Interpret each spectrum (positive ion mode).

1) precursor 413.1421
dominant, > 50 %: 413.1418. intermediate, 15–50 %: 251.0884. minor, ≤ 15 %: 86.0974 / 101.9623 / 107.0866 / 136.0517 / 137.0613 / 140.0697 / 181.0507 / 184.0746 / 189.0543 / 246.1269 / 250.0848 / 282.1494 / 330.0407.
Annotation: The ion is C17H26NaO10+. This scan alone may not settle the call. RT = 0.7 min

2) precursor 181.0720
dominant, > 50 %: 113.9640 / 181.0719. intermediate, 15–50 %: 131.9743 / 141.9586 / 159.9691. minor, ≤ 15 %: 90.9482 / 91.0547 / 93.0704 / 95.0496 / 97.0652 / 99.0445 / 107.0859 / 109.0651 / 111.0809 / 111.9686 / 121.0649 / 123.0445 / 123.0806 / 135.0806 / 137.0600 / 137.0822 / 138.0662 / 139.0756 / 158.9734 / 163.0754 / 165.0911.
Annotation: Ion formula probably C7H9N4O2+. Some main peaks are unassigned, so the spectrum may be mixed. RT = 0.7 min

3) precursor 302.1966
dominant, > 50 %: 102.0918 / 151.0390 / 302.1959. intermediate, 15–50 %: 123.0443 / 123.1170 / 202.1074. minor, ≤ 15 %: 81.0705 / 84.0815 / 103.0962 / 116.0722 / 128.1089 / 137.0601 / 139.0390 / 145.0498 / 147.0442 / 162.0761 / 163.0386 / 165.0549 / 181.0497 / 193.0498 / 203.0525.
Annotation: Tentatively CC1(C)CC(OC(=O)CCC(=O)O)CC(C)(C)N1CCO (C15H27NO5, [M+H]+). RT = 0.7 min.
Candidates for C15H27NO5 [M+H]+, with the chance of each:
CC1(C)CC(OC(=O)CCC(=O)O)CC(C)(C)N1CCO: 0.69
something else: 0.31
Peak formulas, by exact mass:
81.0705 C6H9+
84.0815 C5H10N+
102.0918 C5H12NO+
123.0443 C7H7O2+
123.1170 C9H15+
137.0601 C8H9O2+
139.0390 C7H7O3+
145.0498 C6H9O4+
147.0442 C9H7O2+
151.0390 C8H7O3+
162.0761 C6H12NO4+
163.0386 C9H7O3+
165.0549 C9H9O3+
202.1074 C9H16NO4+
302.1959 C15H28NO5+ (precursor)

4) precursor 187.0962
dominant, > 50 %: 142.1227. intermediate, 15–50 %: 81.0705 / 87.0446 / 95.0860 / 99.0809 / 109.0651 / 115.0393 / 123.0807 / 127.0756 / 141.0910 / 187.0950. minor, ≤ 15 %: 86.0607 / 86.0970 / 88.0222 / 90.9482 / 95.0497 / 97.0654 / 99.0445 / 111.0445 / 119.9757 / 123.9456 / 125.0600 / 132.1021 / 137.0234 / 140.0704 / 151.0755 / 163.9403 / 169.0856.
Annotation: Neutral losses: H2O to 169.0856, 2 H2O to 151.0755, CH2O2 to 141.0910, C2H4O2 to 127.0756. By mass alone: 141.0910 C8H13O2+, 140.0704 C7H10NO2+, 127.0756 C7H11O2+, 125.0600 C7H9O2+, 115.0393 C5H7O3+, 111.0445 C6H7O2+, 109.0651 C7H9O+, 99.0809 C6H11O+, 99.0445 C5H7O2+, 97.0654 C6H9O+, 95.0860 C7H11+, 95.0497 C6H7O+, 87.0446 C4H7O2+, 81.0705 C6H9+. RT = 0.7 min

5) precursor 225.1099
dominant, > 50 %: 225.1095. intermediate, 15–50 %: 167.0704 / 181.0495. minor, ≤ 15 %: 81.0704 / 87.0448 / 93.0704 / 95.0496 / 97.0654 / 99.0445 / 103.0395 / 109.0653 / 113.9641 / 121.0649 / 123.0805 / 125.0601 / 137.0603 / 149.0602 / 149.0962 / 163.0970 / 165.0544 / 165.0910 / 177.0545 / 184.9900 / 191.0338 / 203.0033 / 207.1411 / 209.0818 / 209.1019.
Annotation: Ion formula probably C10H18NaO4+. RT = 0.7 min

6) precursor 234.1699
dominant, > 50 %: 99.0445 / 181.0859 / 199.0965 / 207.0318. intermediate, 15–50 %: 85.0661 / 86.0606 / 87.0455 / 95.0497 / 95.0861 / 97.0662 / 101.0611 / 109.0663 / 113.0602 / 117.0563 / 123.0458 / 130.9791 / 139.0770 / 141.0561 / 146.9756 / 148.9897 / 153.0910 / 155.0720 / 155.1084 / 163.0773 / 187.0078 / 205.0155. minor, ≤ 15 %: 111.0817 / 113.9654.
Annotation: Ion formula probably C11H24NO4+. Some main peaks are unassigned, so the spectrum may be mixed. RT = 0.7 min

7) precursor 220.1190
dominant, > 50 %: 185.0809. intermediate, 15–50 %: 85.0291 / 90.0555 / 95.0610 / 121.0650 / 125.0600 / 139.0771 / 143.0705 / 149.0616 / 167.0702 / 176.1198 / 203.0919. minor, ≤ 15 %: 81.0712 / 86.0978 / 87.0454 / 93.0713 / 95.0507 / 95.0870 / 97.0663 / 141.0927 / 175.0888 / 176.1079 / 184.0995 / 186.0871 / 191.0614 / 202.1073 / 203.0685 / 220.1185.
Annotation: Ion formula probably C9H18NO5+. RT = 0.7 min.
Peak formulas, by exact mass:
85.0291 C4H5O2+
90.0555 C3H8NO2+
121.0650 C8H9O+
125.0600 C7H9O2+
143.0705 C7H11O3+
167.0702 C9H11O3+
185.0809 C9H13O4+
202.1073 C9H16NO4+
203.0919 C9H15O5+
220.1185 C9H18NO5+ (precursor)

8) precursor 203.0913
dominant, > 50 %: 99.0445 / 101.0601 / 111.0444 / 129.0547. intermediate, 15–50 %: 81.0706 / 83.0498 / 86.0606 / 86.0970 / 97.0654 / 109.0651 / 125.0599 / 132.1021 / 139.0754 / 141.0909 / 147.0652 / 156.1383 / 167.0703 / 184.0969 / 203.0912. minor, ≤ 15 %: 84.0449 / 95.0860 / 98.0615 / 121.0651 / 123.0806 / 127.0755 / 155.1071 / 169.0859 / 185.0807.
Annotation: Neutral losses: H2O to 185.0807, 2 H2O to 167.0703, CH2O2 + H2O to 139.0754. By mass alone: 155.1071 C9H15O2+, 147.0652 C6H11O4+, 141.0909 C8H13O2+, 129.0547 C6H9O3+, 127.0755 C7H11O2+, 125.0599 C7H9O2+, 111.0444 C6H7O2+, 109.0651 C7H9O+, 101.0601 C5H9O2+, 99.0445 C5H7O2+, 97.0654 C6H9O+, 95.0860 C7H11+, 86.0606 C4H8NO+, 84.0449 C4H6NO+, 83.0498 C5H7O+, 81.0706 C6H9+. RT = 0.7 min

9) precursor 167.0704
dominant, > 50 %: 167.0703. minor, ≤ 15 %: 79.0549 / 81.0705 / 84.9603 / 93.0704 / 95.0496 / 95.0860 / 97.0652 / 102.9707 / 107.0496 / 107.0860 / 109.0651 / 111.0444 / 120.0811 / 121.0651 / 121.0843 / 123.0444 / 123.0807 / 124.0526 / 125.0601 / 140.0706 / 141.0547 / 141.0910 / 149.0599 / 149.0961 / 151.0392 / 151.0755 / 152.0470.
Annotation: Neutral losses: H2O to 149.0599, C2H2O to 125.0601, CH2O2 to 121.0651, C3H2O3 to 81.0705. By mass alone: 141.0547 C7H9O3+, 125.0601 C7H9O2+, 123.0444 C7H7O2+, 121.0651 C8H9O+, 111.0444 C6H7O2+, 109.0651 C7H9O+, 107.0860 C8H11+, 107.0496 C7H7O+, 97.0652 C6H9O+, 95.0860 C7H11+, 95.0496 C6H7O+, 93.0704 C7H9+, 81.0705 C6H9+, 79.0549 C6H7+. RT = 0.7 min

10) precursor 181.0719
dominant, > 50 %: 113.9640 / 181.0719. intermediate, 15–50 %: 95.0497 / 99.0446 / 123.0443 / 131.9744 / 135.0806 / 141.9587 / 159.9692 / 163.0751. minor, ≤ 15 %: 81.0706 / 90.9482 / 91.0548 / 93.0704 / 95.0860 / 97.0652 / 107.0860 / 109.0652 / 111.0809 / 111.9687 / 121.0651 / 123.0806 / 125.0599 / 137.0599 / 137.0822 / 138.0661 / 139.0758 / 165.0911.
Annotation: Ion formula probably C7H9N4O2+. Some main peaks are unassigned, so the spectrum may be mixed. RT = 0.8 min

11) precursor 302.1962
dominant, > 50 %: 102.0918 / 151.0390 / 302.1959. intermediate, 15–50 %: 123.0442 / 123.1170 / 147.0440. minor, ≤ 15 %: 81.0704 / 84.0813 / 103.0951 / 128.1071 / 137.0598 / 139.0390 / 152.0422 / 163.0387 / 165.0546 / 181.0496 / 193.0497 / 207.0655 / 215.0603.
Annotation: Likely CC1(C)CC(OC(=O)CCC(=O)O)CC(C)(C)N1CCO (C15H27NO5, [M+H]+). RT = 0.8 min.
Candidates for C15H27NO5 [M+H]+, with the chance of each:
CC1(C)CC(OC(=O)CCC(=O)O)CC(C)(C)N1CCO: 0.70
something else: 0.30
Peak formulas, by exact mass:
81.0704 C6H9+
84.0813 C5H10N+ tetrahydropyridinium (piperidine type)
102.0918 C5H12NO+
123.0442 C7H7O2+
123.1170 C9H15+
128.1071 C7H14NO+
137.0598 C8H9O2+
139.0390 C7H7O3+
147.0440 C9H7O2+
151.0390 C8H7O3+
163.0387 C9H7O3+
165.0546 C9H9O3+
302.1959 C15H28NO5+ (precursor)

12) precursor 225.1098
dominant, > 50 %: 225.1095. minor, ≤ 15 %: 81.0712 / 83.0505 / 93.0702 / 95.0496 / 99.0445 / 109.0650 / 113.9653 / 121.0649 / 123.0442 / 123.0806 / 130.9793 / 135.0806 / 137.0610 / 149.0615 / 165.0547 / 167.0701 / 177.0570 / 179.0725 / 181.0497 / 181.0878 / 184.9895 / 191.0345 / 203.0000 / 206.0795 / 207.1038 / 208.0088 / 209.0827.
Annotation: Ion formula probably C10H18NaO4+. This scan alone may not settle the call. RT = 0.8 min

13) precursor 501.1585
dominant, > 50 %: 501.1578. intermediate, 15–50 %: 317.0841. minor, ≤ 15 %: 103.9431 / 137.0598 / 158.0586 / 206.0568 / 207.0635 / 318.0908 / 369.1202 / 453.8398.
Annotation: [M+Na]+ of C20H30O13; a weak lead is COc1cc(OC)c(OC2OC(COC3OCC(O)(CO)C3O)C(O)C(O)C2O)c(OC)c1 or something close to it. Class: Organooxygen compounds. RT = 0.8 min.
Peak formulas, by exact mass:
137.0598 C8H9O2+
206.0568 C11H10O4+•
207.0635 C9H12NaO4+
317.0841 C11H18NaO9+
501.1578 C20H30NaO13+ (precursor)

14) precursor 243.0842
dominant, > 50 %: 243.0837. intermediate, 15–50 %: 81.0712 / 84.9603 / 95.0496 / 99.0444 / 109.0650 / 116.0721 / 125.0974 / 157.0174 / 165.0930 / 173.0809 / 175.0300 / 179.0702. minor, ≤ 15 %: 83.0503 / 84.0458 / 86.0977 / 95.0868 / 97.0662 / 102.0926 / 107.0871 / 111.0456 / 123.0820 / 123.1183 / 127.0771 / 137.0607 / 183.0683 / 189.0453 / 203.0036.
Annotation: By mass alone: 99.0444 C5H7O2+. RT = 0.8 min

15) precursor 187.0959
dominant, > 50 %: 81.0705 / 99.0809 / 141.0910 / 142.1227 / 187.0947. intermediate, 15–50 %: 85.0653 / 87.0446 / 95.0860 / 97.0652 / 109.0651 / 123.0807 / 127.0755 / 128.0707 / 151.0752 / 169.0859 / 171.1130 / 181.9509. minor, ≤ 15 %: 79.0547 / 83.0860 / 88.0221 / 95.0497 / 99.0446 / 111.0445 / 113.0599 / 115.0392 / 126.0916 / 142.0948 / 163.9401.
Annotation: Neutral losses: H2O to 169.0859, 2 H2O to 151.0752, CH2O2 to 141.0910, C2H4O2 to 127.0755. By mass alone: 141.0910 C8H13O2+, 128.0707 C6H10NO2+, 127.0755 C7H11O2+, 126.0916 C7H12NO+, 115.0392 C5H7O3+, 113.0599 C6H9O2+, 111.0445 C6H7O2+, 109.0651 C7H9O+, 99.0809 C6H11O+, 99.0446 C5H7O2+, 97.0652 C6H9O+, 95.0860 C7H11+, 95.0497 C6H7O+, 87.0446 C4H7O2+, 85.0653 C5H9O+, 83.0860 C6H11+, 81.0705 C6H9+, 79.0547 C6H7+. RT = 0.8 min

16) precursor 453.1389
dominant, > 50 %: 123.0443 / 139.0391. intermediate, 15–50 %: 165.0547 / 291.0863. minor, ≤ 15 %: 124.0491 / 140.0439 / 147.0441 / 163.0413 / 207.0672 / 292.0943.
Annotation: [M+H]+ of C21H24O11; a weak lead is Catechin 7-O-glucopyranoside, OCC1OC(Oc2cc(O)c3c(c2)OC(c2ccc(O)c(O)c2)C(O)C3)C(O)C(O)C1O or something close to it. Class: Flavonoids. RT = 0.8 min.
Candidates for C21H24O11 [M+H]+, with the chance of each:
Catechin 7-O-glucopyranoside, OCC1OC(Oc2cc(O)c3c(c2)OC(c2ccc(O)c(O)c2)C(O)C3)C(O)C(O)C1O: 0.50
Catechin-5-O-glucoside, OCC1OC(Oc2cc(O)cc3c2CC(O)C(c2ccc(O)c(O)c2)O3)C(O)C(O)C1O: 0.17
Catechin 4'-O-glucopyranoside, OCC1OC(Oc2ccc(C3Oc4cc(O)cc(O)c4CC3O)cc2O)C(O)C(O)C1O: 0.07
Catechin 3'-glucoside, OCC1OC(Oc2cc(C3Oc4cc(O)cc(O)c4CC3O)ccc2O)C(O)C(O)C1O: 0.05
something else: 0.21
Peak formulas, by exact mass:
123.0443 C7H7O2+
139.0391 C7H7O3+
147.0441 C9H7O2+
165.0547 C9H9O3+
291.0863 C15H15O6+

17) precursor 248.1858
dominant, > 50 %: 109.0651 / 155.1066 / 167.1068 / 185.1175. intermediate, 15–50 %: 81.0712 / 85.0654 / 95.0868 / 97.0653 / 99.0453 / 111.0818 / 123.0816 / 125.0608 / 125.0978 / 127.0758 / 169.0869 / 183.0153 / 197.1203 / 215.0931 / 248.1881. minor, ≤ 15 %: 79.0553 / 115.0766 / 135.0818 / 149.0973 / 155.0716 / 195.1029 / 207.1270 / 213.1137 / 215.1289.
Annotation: Likely formula C12H22O4 ([M+NH4]+, ion C12H26NO4+). RT = 0.8 min.
Peak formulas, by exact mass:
79.0553 C6H7+
85.0654 C5H9O+
97.0653 C6H9O+
109.0651 C7H9O+
125.0608 C7H9O2+
127.0758 C7H11O2+
149.0973 C10H13O+
155.1066 C9H15O2+
167.1068 C10H15O2+
185.1175 C10H17O3+
248.1881 C12H26NO4+ (precursor)

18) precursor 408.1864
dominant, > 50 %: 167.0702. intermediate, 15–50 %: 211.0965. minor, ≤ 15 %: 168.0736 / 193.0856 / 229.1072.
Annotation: [M+NH4]+ of C17H26O10; a weak lead is COc1cc(CC(O)CO)cc(OC)c1OC1OC(CO)C(O)C(O)C1O or something close to it. RT = 0.8 min.
Candidates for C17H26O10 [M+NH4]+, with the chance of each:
COc1cc(CC(O)CO)cc(OC)c1OC1OC(CO)C(O)C(O)C1O: 0.53
Todatriol glucoside, COc1cc(CC(O)COC2OC(CO)C(O)C(O)C2O)cc(O)c1OC: 0.10
COc1cc(CC(O)COC2OC(CO)C(O)C(O)C2O)cc(OC)c1O: 0.06
something else: 0.31
Peak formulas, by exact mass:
167.0702 C9H11O3+
193.0856 C11H13O3+
211.0965 C11H15O4+
229.1072 C11H17O5+

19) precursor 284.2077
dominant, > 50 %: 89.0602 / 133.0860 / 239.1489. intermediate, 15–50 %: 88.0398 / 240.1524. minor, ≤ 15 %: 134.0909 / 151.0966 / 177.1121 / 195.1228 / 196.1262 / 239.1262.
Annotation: Tentatively 3,6,9,12,15-Pentaoxaheptadecan-1-ol, CCOCCOCCOCCOCCOCCO (C12H26O6, [M+NH4]+). Class: Organooxygen compounds. RT = 0.8 min.
Candidates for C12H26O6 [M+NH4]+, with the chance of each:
3,6,9,12,15-Pentaoxaheptadecan-1-ol, CCOCCOCCOCCOCCOCCO: 0.54
something else: 0.46
Peak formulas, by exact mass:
89.0602 C4H9O2+
151.0966 C6H15O4+
195.1228 C8H19O5+
239.1489 C10H23O6+

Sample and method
Source given for the study: environmental samples
Acquired on: Q Exactive
Study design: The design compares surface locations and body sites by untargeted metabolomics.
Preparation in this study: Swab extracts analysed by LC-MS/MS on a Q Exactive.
Material: car surface swab
Dataset: MS Human habitat Group 3
MassIVE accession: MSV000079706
